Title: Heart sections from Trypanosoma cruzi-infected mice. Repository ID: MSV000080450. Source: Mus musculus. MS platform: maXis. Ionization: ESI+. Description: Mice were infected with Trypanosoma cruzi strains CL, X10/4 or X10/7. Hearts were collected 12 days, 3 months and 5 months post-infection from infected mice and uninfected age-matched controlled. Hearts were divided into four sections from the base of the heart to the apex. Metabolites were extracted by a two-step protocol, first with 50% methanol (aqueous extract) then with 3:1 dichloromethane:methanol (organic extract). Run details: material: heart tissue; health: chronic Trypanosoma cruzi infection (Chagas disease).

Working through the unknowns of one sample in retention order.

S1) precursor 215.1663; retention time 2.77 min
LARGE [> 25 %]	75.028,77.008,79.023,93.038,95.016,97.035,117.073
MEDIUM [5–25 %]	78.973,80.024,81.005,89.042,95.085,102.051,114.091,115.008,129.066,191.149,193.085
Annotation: No confident match or formula.

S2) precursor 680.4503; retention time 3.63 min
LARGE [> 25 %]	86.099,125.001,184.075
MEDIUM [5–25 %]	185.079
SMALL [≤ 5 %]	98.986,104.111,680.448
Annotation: Best ion formula, uncertain: C34H67NO10P+. This ion alone may not settle the call. Confidence 0.56.

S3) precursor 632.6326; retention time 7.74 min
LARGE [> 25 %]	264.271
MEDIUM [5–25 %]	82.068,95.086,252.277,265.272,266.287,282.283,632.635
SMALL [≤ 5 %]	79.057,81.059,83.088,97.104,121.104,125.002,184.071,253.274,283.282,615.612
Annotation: Best ion formula, uncertain: C42H82NO2+. This ion alone may not settle the call. Some main peaks are unassigned, so the spectrum may be mixed.

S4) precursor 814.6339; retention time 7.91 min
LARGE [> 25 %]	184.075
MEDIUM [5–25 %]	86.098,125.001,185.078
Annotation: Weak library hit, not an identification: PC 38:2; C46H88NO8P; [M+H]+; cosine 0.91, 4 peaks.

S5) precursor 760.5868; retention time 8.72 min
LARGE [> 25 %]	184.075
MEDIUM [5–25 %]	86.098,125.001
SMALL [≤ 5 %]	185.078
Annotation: C42H83NO8P+; most likely C42H82NO8P as [M+H]+. No structure assigned. Class: Glycerophospholipids. A better scan would help confirm this. Confidence 0.87.
